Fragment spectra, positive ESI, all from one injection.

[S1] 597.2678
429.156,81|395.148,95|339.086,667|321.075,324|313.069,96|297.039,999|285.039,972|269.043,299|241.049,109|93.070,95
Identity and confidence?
Low-mass fragments fit 93.070 C7H9+. Ranked ion formulas (unconfirmed): C31H42NaO10+ (100% of fragment height). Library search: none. RT = 4.1 min

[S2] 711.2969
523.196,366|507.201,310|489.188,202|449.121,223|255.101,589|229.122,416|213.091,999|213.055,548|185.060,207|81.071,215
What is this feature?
Low-mass fragments fit 81.071 C6H9+. Ranked ion formulas (unconfirmed): C36H48NaO13+ (100% of fragment height). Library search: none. RT = 4.0 min

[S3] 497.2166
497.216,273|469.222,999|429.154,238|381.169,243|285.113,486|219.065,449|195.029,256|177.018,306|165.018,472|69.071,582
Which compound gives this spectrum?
Ion C28H33O8+, likely [M+H]+ of C28H32O8; structure open. Class: Benzopyrans. RT = 4.0 min.
Peak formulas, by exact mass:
  69.071 C5H9+
  165.018 C8H5O4+
  177.018 C9H5O4+
  195.029 C9H7O5+
  219.065 C12H11O4+
  285.113 C17H17O4+
  381.169 C23H25O5+ loss of C5H8O3
  429.154 C23H25O8+ loss of C5H8
  469.222 C27H33O7+ loss of CO
  497.216 precursor

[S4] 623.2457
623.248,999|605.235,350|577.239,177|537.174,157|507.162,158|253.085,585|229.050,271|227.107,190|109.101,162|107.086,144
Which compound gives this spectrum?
Losses from the precursor: H2O to 605.235, CH2O2 to 577.239. Low-mass fragments fit 109.101 C8H13+, 107.086 C8H11+. Ranked ion formulas (unconfirmed): C29H39N2O13+ (95% of fragment height); C27H44O14P+ (100% of fragment height); C32H40NaO11+ (100% of fragment height). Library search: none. RT = 4.1 min

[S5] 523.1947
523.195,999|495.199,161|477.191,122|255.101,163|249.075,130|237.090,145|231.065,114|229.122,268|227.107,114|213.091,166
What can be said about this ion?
Ion formula probably C29H31O9+. RT = 4.1 min.
Peak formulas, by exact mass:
  213.091 C14H13O2+
  227.107 C15H15O2+
  229.122 C15H17O2+
  231.065 C13H11O4+
  237.090 C16H13O2+
  249.075 C13H13O5+
  255.101 C16H15O3+
  477.191 C28H29O7+ loss of CH2O2
  523.195 precursor

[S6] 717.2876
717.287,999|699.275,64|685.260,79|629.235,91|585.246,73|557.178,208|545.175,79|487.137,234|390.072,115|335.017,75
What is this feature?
Losses from the precursor: CH4O to 685.260, C5H8O4 to 585.246. Ranked ion formulas (unconfirmed): C35H45N2O14+ (100% of fragment height). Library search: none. RT = 4.1 min

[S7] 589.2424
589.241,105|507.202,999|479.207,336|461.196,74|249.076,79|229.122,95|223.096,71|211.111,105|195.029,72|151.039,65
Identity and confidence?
Ranked ion formulas (unconfirmed): C34H37O9+ (100% of fragment height). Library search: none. RT = 4.0 min

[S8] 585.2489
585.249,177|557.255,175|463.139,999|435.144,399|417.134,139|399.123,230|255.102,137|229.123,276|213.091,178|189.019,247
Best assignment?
Ion formula probably C35H37O8+. RT = 4.1 min.
Peak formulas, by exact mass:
  213.091 C14H13O2+
  229.123 C15H17O2+
  255.102 C16H15O3+
  399.123 C25H19O5+ loss of C10H18O3
  417.134 C25H21O6+ loss of C10H16O2
  435.144 C25H23O7+ loss of C10H14O
  463.139 C26H23O8+ loss of C9H14
  557.255 C34H37O7+ loss of CO
  585.249 precursor

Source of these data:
Organism: Garcinia hanburyi
Instrument: Q Exactive
Sample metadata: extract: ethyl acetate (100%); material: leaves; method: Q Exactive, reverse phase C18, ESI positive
Data set: sdiv ecometabolomics toydataset
